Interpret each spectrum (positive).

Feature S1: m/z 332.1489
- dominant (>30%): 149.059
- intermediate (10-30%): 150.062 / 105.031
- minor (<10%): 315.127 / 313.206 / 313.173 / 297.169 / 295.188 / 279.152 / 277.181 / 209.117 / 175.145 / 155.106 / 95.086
The ion is C18H22NO5+. A better scan would help confirm this. (p = 0.93). Elutes at 3.2 min.
Annotated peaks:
149.059 C9H9O2+

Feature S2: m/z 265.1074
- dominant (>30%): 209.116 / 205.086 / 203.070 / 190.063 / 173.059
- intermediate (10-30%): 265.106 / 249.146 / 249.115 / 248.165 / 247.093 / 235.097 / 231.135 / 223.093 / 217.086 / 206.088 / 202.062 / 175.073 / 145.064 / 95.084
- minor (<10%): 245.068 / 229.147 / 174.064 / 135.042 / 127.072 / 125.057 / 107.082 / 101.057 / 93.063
The ion is C14H17O5+. A better scan would help confirm this. (p = 0.92). Elutes at 3.1 min.
Annotated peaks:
265.106 C14H17O5+ precursor
217.086 C13H13O3+ (loss of CH4O2)
209.116 C12H17O3+ (loss of C2O2)
205.086 C12H13O3+ (loss of C2H4O2)
203.070 C12H11O3+ (loss of C2H6O2)
202.062 C12H10O3+•
173.059 C11H9O2+ (loss of C3H8O3)
145.064 C10H9O+

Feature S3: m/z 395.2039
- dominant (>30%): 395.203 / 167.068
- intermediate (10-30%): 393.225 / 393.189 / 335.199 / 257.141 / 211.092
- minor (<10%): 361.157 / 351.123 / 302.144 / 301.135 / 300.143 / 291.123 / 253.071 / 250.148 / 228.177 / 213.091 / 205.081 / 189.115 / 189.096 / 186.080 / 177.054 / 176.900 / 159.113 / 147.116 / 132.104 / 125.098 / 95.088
The ion is C19H32NaO7+. Another ion of the same compound would help confirm this. Elutes at 3.2 min.

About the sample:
Sample origin: Homo sapiens
Acquired on: maXis
Preparation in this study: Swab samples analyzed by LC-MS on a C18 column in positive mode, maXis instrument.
Material: skin swab, hand
Method: C18 column, positive mode, maXis
Title: Surferbiome London
